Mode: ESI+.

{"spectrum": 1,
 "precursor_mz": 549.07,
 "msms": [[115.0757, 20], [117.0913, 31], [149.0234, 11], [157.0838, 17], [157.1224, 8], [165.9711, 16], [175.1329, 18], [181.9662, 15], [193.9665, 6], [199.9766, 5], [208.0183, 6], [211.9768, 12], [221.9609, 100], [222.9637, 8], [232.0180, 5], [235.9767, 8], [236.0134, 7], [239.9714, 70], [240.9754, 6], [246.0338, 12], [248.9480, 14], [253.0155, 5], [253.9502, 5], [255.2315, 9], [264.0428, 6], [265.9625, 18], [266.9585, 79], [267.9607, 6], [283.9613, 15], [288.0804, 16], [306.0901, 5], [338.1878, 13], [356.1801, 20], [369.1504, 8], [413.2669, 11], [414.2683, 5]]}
By mass alone: 117.0913 C6H13O2+, 115.0757 C6H11O2+. Retention time: 2803 s.

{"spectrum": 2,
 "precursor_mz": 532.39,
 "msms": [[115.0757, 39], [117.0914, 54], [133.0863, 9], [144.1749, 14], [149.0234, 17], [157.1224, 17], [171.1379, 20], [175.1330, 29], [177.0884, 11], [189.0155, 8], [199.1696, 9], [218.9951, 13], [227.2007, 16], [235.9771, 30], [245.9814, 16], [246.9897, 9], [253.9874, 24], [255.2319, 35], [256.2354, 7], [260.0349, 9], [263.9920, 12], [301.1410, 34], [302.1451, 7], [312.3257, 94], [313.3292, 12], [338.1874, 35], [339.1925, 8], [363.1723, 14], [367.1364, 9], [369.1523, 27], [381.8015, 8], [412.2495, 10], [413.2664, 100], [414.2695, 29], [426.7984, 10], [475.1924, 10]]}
By mass alone: 144.1749 C9H22N+, 117.0914 C6H13O2+, 115.0757 C6H11O2+. Retention time: 2794 s.

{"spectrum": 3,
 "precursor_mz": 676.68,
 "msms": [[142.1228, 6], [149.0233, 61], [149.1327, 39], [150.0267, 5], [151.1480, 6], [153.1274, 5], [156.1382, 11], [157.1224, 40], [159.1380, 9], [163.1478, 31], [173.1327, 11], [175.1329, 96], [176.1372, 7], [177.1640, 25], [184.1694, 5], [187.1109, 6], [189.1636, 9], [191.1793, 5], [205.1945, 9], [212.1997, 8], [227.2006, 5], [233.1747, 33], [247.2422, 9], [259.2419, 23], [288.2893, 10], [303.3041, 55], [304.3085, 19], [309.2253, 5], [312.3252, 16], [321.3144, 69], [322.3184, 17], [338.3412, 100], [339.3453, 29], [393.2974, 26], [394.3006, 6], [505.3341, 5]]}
By mass alone: 173.1327 C13H17+, 149.1327 C11H17+, 142.1228 C8H16NO+. Retention time: 2795 s.

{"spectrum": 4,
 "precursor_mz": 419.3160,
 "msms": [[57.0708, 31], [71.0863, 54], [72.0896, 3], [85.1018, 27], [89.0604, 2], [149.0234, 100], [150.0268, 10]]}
By mass alone: 85.1018 C6H13+, 71.0863 C5H11+. Retention time: 2796 s.

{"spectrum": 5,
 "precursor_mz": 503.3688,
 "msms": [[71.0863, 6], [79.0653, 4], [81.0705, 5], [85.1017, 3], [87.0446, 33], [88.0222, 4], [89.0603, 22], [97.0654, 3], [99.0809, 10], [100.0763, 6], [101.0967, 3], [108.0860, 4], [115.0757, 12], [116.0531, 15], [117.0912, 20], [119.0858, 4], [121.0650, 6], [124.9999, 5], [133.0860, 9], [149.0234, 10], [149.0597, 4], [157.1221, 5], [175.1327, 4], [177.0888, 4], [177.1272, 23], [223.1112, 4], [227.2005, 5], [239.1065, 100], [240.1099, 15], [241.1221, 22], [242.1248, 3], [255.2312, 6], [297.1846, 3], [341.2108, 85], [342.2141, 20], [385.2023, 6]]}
By mass alone: 121.0650 C8H9O+, 117.0912 C6H13O2+, 115.0757 C6H11O2+, 100.0763 C5H10NO+, 99.0809 C6H11O+, 89.0603 C4H9O2+, 87.0446 C4H7O2+, 71.0863 C5H11+. Often a marker: 89.0603 (polyethylene glycol unit); isomers are possible. Retention time: 2808 s.

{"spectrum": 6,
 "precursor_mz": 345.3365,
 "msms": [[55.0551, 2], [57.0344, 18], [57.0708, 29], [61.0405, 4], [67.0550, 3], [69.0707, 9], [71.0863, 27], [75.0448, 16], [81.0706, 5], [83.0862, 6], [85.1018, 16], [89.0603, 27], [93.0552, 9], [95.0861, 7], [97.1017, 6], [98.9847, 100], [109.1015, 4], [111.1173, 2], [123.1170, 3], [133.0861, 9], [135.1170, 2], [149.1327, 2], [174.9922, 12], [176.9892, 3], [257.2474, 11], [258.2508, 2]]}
By mass alone: 97.1017 C7H13+, 95.0861 C7H11+, 93.0552 C3H9O3+, 89.0603 C4H9O2+, 85.1018 C6H13+, 83.0862 C6H11+, 81.0706 C6H9+, 75.0448 C3H7O2+, 71.0863 C5H11+, 69.0707 C5H9+. Often a marker: 89.0603 (polyethylene glycol unit); isomers are possible. Retention time: 2805 s.

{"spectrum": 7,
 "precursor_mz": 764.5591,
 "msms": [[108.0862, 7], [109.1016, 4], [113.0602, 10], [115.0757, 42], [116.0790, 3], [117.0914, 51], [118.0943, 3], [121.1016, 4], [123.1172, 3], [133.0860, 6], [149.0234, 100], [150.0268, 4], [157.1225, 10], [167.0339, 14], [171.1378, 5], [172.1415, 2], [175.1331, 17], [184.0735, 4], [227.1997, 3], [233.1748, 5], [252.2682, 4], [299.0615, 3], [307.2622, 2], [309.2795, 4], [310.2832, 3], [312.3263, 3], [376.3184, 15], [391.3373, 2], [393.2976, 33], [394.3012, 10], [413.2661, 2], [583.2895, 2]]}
By mass alone: 117.0914 C6H13O2+, 115.0757 C6H11O2+, 113.0602 C6H9O2+. Retention time: 2801 s.

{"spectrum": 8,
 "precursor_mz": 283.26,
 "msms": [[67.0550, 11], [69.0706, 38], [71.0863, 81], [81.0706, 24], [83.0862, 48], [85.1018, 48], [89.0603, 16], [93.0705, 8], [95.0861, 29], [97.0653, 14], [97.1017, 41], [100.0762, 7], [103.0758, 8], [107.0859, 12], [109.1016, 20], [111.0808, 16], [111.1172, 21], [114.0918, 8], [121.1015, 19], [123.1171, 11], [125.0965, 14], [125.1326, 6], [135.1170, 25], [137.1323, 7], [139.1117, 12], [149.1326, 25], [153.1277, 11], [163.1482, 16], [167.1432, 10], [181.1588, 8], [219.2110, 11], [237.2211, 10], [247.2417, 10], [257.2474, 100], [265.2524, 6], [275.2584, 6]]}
By mass alone: 83.0862 C6H11+, 81.0706 C6H9+, 71.0863 C5H11+, 69.0706 C5H9+, 67.0550 C5H7+. Retention time: 2805 s.

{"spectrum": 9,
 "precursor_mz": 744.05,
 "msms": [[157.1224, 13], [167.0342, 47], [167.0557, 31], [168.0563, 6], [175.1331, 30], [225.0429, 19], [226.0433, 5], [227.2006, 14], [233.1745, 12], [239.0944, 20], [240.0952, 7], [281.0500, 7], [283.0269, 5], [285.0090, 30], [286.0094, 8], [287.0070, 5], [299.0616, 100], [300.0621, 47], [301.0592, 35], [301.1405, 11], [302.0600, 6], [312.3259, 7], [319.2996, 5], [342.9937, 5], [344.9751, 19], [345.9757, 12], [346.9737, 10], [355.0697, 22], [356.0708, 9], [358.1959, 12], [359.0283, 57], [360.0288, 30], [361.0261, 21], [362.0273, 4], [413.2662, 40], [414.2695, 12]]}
Likely siloxane background ion. Estimated probability 0.95. Retention time: 2800 s.

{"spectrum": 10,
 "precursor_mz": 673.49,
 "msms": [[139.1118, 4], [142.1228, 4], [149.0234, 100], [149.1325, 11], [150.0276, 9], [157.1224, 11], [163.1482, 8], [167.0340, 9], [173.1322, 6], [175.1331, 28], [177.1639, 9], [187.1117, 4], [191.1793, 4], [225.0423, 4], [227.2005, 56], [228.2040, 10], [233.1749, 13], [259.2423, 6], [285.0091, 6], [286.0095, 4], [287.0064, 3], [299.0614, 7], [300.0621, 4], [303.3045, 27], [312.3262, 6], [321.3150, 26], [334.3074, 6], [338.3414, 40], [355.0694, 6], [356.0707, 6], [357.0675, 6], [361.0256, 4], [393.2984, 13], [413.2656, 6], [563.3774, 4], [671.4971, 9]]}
By mass alone: 163.1482 C12H19+, 149.1325 C11H17+. Retention time: 2801 s.

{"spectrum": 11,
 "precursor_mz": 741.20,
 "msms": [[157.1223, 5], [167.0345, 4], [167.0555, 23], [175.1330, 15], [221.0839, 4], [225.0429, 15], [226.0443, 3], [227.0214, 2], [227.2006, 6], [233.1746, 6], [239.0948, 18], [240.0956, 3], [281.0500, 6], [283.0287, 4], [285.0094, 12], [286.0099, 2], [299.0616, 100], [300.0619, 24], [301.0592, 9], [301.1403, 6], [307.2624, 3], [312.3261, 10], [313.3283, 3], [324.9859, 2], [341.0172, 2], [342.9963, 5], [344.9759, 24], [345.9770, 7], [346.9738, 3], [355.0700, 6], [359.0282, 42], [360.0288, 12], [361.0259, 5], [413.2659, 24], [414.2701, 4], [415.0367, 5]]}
Likely siloxane background ion. Estimated probability 0.95. Retention time: 2796 s.

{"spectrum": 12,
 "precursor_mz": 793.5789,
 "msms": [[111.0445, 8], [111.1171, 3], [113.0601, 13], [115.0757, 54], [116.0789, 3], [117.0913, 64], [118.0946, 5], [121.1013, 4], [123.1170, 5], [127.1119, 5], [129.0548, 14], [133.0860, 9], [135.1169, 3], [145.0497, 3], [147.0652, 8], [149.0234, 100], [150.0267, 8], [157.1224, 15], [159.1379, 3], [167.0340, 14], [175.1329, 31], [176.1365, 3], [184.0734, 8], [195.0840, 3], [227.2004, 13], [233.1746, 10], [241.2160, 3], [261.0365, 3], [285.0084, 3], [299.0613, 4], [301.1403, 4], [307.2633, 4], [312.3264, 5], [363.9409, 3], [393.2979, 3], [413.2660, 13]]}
By mass alone: 129.0548 C6H9O3+, 127.1119 C8H15O+, 117.0913 C6H13O2+, 115.0757 C6H11O2+, 113.0601 C6H9O2+, 111.0445 C6H7O2+. Retention time: 2798 s.

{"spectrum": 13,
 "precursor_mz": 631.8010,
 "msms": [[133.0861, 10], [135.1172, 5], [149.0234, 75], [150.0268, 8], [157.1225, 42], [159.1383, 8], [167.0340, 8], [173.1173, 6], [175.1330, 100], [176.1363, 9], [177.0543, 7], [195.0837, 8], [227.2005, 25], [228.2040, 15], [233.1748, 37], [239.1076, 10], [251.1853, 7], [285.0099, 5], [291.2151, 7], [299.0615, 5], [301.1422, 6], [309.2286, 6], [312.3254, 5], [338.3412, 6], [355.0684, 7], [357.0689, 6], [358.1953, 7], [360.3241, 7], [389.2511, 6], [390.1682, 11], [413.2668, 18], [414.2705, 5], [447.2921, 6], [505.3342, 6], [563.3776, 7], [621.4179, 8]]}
By mass alone: 159.1383 C9H19O2+, 135.1172 C10H15+. Retention time: 2804 s.

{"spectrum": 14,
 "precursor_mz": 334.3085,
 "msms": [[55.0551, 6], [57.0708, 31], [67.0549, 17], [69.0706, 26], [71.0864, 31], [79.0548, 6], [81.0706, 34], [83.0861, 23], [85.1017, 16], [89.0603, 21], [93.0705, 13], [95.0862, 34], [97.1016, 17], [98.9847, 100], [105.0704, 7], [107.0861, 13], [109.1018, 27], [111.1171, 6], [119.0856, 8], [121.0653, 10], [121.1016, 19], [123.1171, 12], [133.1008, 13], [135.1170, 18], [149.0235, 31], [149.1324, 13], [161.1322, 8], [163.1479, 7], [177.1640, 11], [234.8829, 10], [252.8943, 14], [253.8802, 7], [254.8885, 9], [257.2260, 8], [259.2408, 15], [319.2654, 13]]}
By mass alone: 123.1171 C9H15+, 121.1016 C9H13+, 121.0653 C8H9O+, 119.0856 C9H11+, 111.1171 C8H15+, 109.1018 C8H13+, 107.0861 C8H11+, 105.0704 C8H9+, 97.1016 C7H13+, 95.0862 C7H11+, 93.0705 C7H9+, 89.0603 C4H9O2+, 85.1017 C6H13+, 83.0861 C6H11+, 81.0706 C6H9+, 79.0548 C6H7+, 71.0864 C5H11+, 69.0706 C5H9+, 67.0549 C5H7+, 55.0551 C4H7+. Often a marker: 89.0603 (polyethylene glycol unit); isomers are possible. Retention time: 2793 s.

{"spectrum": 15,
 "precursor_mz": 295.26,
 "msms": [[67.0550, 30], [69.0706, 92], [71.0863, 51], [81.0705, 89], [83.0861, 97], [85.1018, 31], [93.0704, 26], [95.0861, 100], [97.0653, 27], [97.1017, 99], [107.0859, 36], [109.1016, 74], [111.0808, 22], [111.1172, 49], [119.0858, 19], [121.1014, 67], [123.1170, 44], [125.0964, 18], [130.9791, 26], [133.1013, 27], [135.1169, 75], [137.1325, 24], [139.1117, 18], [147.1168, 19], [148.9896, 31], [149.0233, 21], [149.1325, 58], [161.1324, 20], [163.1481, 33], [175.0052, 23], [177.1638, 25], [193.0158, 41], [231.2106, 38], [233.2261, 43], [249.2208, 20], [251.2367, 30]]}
By mass alone: 95.0861 C7H11+, 93.0704 C7H9+, 85.1018 C6H13+, 83.0861 C6H11+, 81.0705 C6H9+, 71.0863 C5H11+, 69.0706 C5H9+, 67.0550 C5H7+. Retention time: 2805 s.

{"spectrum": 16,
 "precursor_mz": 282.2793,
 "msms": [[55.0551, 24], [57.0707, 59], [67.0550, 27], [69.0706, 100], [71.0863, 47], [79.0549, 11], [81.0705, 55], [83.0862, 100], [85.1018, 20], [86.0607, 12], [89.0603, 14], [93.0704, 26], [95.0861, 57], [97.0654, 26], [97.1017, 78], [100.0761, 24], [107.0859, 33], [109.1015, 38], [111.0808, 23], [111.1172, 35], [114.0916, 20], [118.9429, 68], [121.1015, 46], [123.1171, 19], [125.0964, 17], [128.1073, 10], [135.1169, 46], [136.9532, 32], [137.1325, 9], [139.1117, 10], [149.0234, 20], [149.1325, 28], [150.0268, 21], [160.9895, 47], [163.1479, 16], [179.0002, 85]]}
By mass alone: 128.1073 C7H14NO+, 125.0964 C8H13O+, 123.1171 C9H15+, 114.0916 C6H12NO+, 111.1172 C8H15+, 111.0808 C7H11O+, 109.1015 C8H13+, 100.0761 C5H10NO+, 97.1017 C7H13+, 97.0654 C6H9O+, 95.0861 C7H11+, 86.0607 C4H8NO+, 85.1018 C6H13+, 83.0862 C6H11+, 81.0705 C6H9+, 79.0549 C6H7+, 71.0863 C5H11+, 69.0706 C5H9+, 67.0550 C5H7+. Retention time: 2808 s.

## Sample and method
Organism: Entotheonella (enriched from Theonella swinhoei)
Instrument: Q Exactive
Study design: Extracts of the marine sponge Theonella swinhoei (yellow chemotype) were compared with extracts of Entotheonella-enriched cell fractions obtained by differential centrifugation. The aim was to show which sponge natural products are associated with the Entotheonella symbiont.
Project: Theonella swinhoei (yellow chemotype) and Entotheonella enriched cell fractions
